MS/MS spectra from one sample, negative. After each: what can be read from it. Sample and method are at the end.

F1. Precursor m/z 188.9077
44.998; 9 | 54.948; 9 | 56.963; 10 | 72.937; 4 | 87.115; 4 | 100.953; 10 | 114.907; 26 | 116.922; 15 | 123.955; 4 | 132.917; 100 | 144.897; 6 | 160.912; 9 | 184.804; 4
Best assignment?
Likely inorganic or metal-containing ion. Estimated probability 0.80. Observed at 4.1 min. Energy setting: 35.

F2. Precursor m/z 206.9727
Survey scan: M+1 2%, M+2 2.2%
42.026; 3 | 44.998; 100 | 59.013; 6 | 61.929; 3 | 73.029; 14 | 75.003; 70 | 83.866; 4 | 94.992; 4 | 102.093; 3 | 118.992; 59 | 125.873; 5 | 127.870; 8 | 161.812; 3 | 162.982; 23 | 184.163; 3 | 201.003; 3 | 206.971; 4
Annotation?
Neutral losses: CO2 to 162.982. Formula: undetermined. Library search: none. Observed at 4.1 min. Energy setting: 35.

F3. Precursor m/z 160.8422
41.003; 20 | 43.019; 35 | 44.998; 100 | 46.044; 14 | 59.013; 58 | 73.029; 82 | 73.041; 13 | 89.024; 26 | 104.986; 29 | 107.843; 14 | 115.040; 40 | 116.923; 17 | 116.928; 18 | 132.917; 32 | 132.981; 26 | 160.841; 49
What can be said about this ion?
Formula: undetermined. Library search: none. The spectrum may be mixed. Observed at 4.1 min. Energy setting: 35.

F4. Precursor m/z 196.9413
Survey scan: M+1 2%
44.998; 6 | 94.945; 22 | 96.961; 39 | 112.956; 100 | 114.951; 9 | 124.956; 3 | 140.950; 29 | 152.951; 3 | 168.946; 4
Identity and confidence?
Likely inorganic or metal-containing ion. Estimated probability 0.80. Observed at 4.1 min. Energy setting: 35.

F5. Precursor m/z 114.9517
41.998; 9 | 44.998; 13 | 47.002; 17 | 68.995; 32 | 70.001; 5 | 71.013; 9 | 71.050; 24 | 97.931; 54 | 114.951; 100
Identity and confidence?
Formula: undetermined. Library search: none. The spectrum may be mixed. Observed at 4.1 min. Energy setting: 35.

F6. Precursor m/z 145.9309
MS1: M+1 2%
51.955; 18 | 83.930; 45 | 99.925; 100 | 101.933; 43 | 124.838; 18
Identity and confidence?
Likely inorganic or metal-containing ion. Estimated probability 0.65. Observed at 4.1 min. Energy setting: 35.

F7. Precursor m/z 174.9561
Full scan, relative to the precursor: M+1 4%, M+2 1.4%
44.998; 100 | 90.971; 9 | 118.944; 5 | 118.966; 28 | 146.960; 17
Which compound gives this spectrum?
Likely inorganic or metal-containing ion. Estimated probability 0.80. Observed at 4.1 min. Energy setting: 35.

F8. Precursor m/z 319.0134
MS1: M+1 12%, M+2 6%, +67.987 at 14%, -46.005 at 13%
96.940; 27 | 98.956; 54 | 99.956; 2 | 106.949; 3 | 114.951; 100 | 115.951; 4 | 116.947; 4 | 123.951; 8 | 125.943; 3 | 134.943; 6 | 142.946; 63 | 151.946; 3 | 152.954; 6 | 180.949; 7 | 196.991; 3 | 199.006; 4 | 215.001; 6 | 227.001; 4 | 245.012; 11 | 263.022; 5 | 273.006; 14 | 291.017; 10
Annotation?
Likely inorganic or metal-containing ion. Estimated probability 0.80. Observed at 4.1 min. Energy setting: 35.

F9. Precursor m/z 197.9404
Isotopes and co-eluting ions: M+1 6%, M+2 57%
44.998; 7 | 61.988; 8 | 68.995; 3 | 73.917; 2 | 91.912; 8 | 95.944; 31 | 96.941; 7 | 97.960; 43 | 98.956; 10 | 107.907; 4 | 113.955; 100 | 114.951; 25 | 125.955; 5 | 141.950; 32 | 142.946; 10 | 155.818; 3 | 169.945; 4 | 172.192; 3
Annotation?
Likely inorganic or metal-containing ion. Estimated probability 0.80. Observed at 4.1 min. Energy setting: 35.

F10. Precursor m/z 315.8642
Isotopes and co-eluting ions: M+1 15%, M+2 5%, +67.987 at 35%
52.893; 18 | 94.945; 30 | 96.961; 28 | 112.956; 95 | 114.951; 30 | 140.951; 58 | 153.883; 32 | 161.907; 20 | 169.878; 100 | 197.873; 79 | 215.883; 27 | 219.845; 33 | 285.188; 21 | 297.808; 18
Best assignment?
Likely inorganic or metal-containing ion. Estimated probability 0.80. Observed at 4.1 min. Energy setting: 35.

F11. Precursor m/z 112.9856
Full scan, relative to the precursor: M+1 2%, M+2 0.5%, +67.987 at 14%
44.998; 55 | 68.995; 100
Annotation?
[M-H]- of C2HF3O2, probably Trifluoroacetic acid, O=C(O)C(F)(F)F. Estimated probability 0.81. Observed at 4.1 min. Energy setting: 35.
Peaks: m/z 68.995 CF3- (CO2 lost)
Chance of each structure for C2HF3O2 [M-H]-: Trifluoroacetic acid, O=C(O)C(F)(F)F (0.81) | other (0.19)

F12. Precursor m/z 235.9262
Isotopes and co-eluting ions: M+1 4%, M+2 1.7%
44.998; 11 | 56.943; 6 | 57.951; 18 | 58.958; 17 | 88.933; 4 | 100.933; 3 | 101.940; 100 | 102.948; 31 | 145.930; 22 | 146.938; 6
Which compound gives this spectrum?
Likely inorganic or metal-containing ion. Estimated probability 0.80. Observed at 4.1 min. Energy setting: 35.

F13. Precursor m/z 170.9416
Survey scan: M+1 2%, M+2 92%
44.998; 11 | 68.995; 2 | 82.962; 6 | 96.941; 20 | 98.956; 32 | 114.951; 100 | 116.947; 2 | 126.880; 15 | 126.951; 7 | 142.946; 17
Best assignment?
Likely inorganic or metal-containing ion. Estimated probability 0.80. Observed at 4.1 min. Energy setting: 35.

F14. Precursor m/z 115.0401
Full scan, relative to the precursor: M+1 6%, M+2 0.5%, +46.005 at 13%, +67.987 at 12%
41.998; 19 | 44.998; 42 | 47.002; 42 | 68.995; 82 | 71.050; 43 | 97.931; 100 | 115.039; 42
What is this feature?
C5H7O3-; most likely C5H8O3 as [M-H]-. No structure assigned. Observed at 4.1 min. Energy setting: 35.

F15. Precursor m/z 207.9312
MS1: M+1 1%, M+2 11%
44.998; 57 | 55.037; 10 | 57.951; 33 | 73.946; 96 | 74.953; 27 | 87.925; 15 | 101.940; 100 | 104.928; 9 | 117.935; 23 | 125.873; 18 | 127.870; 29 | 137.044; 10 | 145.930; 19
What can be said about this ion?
Likely inorganic or metal-containing ion. Estimated probability 0.80. Observed at 4.1 min. Energy setting: 35.

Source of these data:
Organism or sample type: Homo sapiens
Acquired on: Thermo Orbitrap Fusion Lumos Tribrid
Material: bone marrow serum
Method: reversed-phase negative
Clinical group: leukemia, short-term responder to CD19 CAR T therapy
Time: day 28 after CAR T infusion
Treatment: CD19 CAR T cell therapy
Sample: outcome: Short term responders
Dataset: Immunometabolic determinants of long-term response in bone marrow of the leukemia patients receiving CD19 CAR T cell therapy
